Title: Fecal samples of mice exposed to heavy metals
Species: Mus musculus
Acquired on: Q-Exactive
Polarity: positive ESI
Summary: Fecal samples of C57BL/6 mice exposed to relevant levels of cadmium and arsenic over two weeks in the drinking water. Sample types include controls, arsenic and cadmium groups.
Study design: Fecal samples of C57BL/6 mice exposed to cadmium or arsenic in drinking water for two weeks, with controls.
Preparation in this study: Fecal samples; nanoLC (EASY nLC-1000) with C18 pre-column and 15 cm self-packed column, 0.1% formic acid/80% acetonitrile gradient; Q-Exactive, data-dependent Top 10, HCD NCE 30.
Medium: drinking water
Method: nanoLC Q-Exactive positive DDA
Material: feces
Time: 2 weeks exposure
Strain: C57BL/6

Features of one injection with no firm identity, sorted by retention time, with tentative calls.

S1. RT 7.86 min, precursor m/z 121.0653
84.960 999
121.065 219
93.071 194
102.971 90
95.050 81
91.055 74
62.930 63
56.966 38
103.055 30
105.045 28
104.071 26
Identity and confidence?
Composition C8H9O+; not identified further. A better scan would help confirm this. Some main peaks are unassigned, so the spectrum may be mixed.

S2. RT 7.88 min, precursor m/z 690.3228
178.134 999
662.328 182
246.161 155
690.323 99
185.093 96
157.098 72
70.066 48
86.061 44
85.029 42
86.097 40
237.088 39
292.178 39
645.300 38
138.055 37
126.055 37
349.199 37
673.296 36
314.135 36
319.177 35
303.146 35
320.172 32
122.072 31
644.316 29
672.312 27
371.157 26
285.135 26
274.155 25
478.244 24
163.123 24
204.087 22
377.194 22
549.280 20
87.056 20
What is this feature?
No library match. No formula scored well. Neutral losses: CO to 662.328.

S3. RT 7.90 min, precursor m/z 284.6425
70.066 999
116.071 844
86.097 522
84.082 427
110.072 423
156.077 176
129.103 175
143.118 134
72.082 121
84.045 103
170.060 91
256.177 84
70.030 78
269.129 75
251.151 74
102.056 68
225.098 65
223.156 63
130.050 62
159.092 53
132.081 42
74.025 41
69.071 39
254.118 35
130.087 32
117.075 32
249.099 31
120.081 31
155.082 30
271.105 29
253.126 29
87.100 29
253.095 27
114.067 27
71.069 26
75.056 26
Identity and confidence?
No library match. No formula scored well. Small ions: 84.082 C5H10N+, 84.045 C4H6NO+, 72.082 C4H10N+, 70.066 C4H8N+, 70.030 C3H4NO+. Possible markers: 84.082 (lysine or pipecolate immonium), 70.066 (proline immonium).

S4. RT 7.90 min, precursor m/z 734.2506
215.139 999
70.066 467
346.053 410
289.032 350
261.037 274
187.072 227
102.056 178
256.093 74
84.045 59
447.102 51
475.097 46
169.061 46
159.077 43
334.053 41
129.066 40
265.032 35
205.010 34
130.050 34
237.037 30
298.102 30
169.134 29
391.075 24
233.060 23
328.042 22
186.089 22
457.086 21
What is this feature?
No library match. No formula scored well. Small ions: 102.056 C4H8NO2+, 84.045 C4H6NO+, 70.066 C4H8N+. Possible markers: 70.066 (proline immonium).

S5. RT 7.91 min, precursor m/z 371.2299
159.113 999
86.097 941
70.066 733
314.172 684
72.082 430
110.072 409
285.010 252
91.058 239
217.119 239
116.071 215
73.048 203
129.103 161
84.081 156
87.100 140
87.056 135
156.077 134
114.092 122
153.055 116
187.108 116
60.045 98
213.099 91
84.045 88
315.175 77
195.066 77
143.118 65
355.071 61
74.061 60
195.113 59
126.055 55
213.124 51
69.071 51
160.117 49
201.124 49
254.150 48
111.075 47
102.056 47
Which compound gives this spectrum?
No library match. Tentative formulas, best first: C17H31N4O5+, score 0.12. Small ions: 156.077 C6H10N3O2+, 116.071 C5H10NO2+, 110.072 C5H8N3+, 87.056 C3H7N2O+, 86.097 C5H12N+, 84.081 C5H10N+, 84.045 C4H6NO+, 74.061 C3H8NO+, 72.082 C4H10N+, 70.066 C4H8N+, 69.071 C5H9+, 60.045 C2H6NO+. Possible markers: 110.072 (histidine immonium), 86.097 (leucine or isoleucine immonium), 84.081 (lysine or pipecolate immonium).

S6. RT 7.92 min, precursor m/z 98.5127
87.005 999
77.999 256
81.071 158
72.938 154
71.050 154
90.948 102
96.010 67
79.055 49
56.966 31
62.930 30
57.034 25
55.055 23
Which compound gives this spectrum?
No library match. No formula scored well.

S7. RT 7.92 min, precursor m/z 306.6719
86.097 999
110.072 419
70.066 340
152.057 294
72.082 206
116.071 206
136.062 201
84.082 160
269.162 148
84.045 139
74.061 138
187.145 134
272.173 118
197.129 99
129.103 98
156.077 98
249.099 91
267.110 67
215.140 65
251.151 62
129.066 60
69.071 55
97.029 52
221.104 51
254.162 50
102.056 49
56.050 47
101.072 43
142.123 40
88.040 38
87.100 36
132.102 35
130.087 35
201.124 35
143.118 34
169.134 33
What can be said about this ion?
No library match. No formula scored well. Small ions: 97.029 C5H5O2+, 86.097 C5H12N+, 84.082 C5H10N+, 84.045 C4H6NO+, 74.061 C3H8NO+, 72.082 C4H10N+, 70.066 C4H8N+, 69.071 C5H9+. Possible markers: 86.097 (leucine or isoleucine immonium), 84.082 (lysine or pipecolate immonium), 70.066 (proline immonium).

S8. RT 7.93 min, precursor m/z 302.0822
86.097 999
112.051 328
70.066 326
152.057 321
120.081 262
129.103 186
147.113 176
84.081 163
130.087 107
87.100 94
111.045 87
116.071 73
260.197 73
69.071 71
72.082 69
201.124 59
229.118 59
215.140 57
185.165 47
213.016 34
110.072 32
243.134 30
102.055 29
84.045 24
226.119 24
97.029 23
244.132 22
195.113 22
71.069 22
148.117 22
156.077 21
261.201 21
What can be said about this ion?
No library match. No formula scored well. Small ions: 120.081 C8H10N+, 116.071 C5H10NO2+, 112.051 C4H6N3O+, 111.045 C6H7O2+, 86.097 C5H12N+, 84.081 C5H10N+, 72.082 C4H10N+, 70.066 C4H8N+, 69.071 C5H9+. Possible markers: 120.081 (phenylalanine immonium), 86.097 (leucine or isoleucine immonium), 84.081 (lysine or pipecolate immonium).
